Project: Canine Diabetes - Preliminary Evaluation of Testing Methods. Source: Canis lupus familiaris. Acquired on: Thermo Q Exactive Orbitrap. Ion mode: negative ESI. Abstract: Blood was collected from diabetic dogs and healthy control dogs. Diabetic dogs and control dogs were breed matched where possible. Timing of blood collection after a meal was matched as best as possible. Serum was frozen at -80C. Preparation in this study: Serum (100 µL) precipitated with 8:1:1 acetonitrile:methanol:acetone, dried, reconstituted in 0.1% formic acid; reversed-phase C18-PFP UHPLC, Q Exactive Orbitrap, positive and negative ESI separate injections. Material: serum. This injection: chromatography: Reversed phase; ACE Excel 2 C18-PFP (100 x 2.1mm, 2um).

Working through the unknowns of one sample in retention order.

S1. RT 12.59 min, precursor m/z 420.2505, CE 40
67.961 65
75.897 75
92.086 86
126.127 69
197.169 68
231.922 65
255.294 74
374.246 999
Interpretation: Ion formula probably C22H34N3O5-.

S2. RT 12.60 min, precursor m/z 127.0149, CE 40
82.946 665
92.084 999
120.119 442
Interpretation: Ion formula probably C4H3N2O3-. Some main peaks are unassigned, so the spectrum may be mixed.

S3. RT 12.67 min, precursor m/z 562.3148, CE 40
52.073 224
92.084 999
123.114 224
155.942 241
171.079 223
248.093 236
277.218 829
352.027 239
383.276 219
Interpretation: Ion formula probably C27H49NO9P-. Some main peaks are unassigned, so the spectrum may be mixed.

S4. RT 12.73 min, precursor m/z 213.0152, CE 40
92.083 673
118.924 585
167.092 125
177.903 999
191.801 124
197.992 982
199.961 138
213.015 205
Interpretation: Ion formula probably C7H5N2O6-. This scan alone may not settle the call. Some main peaks are unassigned, so the spectrum may be mixed.

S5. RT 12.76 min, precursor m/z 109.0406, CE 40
57.925 82
58.029 146
59.083 82
64.945 99
67.029 999 C3H3N2- (C2H2O lost)
82.030 132 C4H4NO- (HCN lost)
92.083 90
109.041 478 C5H5N2O- (precursor)
Interpretation: Likely formula C5H6N2O ([M-H]-, ion C5H5N2O-). This scan alone may not settle the call.

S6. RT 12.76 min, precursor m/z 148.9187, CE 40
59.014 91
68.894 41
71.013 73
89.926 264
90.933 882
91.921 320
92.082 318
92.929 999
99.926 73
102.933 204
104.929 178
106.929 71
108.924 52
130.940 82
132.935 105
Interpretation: Likely inorganic or metal-containing ion.

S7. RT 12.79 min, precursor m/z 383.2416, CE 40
70.883 116
201.797 134
266.212 133
296.158 132
315.255 999 C18H35O4- (CHNaO2 lost)
Interpretation: Likely 9,10-Dihydroxystearic acid, CCCCCCCCC(O)C(O)CCCCCCCC(=O)O or a close isomer (C18H36O4, [M-H+HCOONa]-). Class: Fatty Acyls. This ion alone may not settle the call.

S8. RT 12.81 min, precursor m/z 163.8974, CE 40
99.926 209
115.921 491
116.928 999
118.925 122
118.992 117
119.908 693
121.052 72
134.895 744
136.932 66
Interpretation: Likely inorganic or metal-containing ion.

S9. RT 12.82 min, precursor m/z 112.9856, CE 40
68.995 999 CF3- (CO2 lost)
84.990 19
112.985 35 C2F3O2- (precursor)
Interpretation: [M-H]- of C2HF3O2, probably Trifluoroacetic acid, O=C(O)C(F)(F)F. Class: Carboxylic acids and derivatives.
Candidates for C2HF3O2 [M-H]-, with the chance of each: Trifluoroacetic acid, O=C(O)C(F)(F)F 0.81; not listed 0.19

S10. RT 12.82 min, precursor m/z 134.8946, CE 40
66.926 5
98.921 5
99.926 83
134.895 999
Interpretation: Likely inorganic or metal-containing ion. This scan alone may not settle the call.

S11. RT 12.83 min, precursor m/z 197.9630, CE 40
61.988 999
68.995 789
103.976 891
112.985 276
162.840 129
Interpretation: Likely salt cluster ion: C2NO5F3Na-.

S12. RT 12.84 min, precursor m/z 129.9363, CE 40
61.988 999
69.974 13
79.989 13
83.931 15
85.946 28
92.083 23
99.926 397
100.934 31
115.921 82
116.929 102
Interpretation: Likely inorganic or metal-containing ion.

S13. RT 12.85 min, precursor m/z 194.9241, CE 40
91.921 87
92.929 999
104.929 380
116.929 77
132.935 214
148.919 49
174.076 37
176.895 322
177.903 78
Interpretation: Likely inorganic or metal-containing ion.

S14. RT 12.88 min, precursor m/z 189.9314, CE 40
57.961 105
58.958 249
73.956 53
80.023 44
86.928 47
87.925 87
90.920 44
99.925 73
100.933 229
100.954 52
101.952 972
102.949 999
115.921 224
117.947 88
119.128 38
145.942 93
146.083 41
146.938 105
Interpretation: Likely inorganic or metal-containing ion.

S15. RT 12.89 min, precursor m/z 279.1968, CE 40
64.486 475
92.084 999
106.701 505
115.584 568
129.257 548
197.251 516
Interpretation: Ion formula probably C17H27O3-. This scan alone may not settle the call. Some main peaks are unassigned, so the spectrum may be mixed.

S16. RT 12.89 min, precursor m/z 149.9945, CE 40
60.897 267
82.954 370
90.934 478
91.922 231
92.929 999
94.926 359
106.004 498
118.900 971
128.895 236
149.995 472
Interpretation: Likely inorganic or metal-containing ion.
